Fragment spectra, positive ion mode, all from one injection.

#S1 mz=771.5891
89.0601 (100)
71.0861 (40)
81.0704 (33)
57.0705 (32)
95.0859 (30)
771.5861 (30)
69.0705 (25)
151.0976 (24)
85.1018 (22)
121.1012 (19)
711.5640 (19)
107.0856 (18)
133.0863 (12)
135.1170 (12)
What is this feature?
Fragments with one fitting formula: 89.0601 C4H9O2+, 81.0704 C6H9+, 71.0861 C5H11+. Often a marker: 89.0601 (polyethylene glycol unit); isomers are possible. Retention time: 9.9 min.

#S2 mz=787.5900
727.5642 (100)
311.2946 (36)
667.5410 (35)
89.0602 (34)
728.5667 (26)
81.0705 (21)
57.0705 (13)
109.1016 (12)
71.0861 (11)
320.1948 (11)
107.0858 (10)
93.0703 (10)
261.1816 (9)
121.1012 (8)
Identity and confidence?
Fragments with one fitting formula: 89.0602 C4H9O2+, 81.0705 C6H9+, 57.0705 C4H9+. Often a marker: 89.0602 (polyethylene glycol unit); isomers are possible. Retention time: 9.8 min.

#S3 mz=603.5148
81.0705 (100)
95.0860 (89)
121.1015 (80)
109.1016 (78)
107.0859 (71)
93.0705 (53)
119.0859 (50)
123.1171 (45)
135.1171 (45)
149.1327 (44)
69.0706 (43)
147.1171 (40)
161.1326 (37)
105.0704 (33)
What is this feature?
Fragments with one fitting formula: 109.1016 C8H13+, 95.0860 C7H11+, 81.0705 C6H9+. Retention time: 9.2 min.

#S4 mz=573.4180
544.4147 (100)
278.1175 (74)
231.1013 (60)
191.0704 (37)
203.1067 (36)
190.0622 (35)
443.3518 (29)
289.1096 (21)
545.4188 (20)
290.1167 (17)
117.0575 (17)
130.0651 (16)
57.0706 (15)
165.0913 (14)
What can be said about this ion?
Fragments with one fitting formula: 130.0651 C9H8N+, 57.0706 C4H9+. Often a marker: 130.0651 (indole methylene); isomers are possible. Retention time: 9.1 min.

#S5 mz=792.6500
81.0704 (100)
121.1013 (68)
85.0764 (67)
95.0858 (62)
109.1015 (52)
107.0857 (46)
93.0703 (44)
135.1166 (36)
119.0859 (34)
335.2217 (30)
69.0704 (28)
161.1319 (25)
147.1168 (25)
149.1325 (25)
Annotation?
Fragments with one fitting formula: 95.0858 C7H11+, 85.0764 C4H9N2+, 81.0704 C6H9+. Retention time: 10.0 min.

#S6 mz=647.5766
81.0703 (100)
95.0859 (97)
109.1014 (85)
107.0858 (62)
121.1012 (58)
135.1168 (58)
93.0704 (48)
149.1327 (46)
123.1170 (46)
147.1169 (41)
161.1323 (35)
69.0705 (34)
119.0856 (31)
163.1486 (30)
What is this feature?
Fragments with one fitting formula: 109.1014 C8H13+, 95.0859 C7H11+, 81.0703 C6H9+. Retention time: 9.8 min.

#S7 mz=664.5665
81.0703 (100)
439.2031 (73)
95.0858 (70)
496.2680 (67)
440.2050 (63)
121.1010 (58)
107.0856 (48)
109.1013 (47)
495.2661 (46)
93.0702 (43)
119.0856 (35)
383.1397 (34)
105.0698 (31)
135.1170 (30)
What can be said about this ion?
Fragments with one fitting formula: 107.0856 C8H11+, 95.0858 C7H11+, 81.0703 C6H9+. Retention time: 9.9 min.

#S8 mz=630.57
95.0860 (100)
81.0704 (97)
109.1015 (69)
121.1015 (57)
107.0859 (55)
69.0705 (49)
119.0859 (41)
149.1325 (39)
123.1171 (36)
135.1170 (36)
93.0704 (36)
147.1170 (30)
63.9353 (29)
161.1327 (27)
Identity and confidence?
Fragments with one fitting formula: 109.1015 C8H13+, 95.0860 C7H11+, 81.0704 C6H9+. Retention time: 9.7 min.

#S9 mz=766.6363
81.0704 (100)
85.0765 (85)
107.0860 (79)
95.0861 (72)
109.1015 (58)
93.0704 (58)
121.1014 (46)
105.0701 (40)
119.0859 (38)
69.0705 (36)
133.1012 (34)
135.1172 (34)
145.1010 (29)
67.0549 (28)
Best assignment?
Fragments with one fitting formula: 107.0860 C8H11+, 85.0765 C4H9N2+, 81.0704 C6H9+. Retention time: 9.2 min.

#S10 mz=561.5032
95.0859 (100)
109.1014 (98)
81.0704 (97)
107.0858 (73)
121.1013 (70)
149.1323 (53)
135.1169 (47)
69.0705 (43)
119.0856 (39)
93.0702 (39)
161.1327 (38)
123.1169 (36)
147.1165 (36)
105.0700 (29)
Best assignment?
Fragments with one fitting formula: 109.1014 C8H13+, 95.0859 C7H11+, 81.0704 C6H9+. Retention time: 9.8 min.

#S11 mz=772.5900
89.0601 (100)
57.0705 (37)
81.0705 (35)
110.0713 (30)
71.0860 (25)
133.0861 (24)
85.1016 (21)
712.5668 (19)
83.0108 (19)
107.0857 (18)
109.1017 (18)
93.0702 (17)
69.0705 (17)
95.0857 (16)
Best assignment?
Fragments with one fitting formula: 89.0601 C4H9O2+, 81.0705 C6H9+, 57.0705 C4H9+. Often a marker: 89.0601 (polyethylene glycol unit); isomers are possible. Retention time: 10.0 min.

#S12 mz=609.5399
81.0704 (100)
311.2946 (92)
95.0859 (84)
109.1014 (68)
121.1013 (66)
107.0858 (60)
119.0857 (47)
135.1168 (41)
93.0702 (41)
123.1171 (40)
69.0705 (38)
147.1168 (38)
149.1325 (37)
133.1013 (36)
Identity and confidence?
Fragments with one fitting formula: 109.1014 C8H13+, 95.0859 C7H11+, 81.0704 C6H9+. Retention time: 9.2 min.

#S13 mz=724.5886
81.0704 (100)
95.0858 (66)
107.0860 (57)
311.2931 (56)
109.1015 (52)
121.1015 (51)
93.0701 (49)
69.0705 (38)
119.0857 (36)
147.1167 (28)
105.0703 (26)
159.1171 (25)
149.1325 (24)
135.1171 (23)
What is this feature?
Fragments with one fitting formula: 107.0860 C8H11+, 95.0858 C7H11+, 81.0704 C6H9+. Retention time: 9.2 min.

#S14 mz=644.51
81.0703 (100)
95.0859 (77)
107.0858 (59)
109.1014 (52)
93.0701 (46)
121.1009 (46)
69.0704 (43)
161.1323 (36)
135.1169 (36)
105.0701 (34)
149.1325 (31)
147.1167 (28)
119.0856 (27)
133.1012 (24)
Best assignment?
Fragments with one fitting formula: 107.0858 C8H11+, 95.0859 C7H11+, 81.0703 C6H9+. Retention time: 9.9 min.

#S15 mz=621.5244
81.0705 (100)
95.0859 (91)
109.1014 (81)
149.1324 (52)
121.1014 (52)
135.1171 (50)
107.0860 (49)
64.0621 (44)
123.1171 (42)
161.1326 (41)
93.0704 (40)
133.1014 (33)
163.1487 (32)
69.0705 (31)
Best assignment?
Fragments with one fitting formula: 109.1014 C8H13+, 95.0859 C7H11+, 81.0705 C6H9+. Retention time: 9.3 min.

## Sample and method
Source: Euphorbiaceae
Acquired on: Q-Exactive Plus
Preparation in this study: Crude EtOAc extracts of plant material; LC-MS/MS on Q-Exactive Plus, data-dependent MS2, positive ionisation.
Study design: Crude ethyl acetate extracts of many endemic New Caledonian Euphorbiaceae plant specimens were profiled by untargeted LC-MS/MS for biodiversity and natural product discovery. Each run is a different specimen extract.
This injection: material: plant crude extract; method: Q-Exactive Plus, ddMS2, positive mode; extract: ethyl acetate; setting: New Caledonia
Study: New Caledonian Euphorbiaceae part2
Accession: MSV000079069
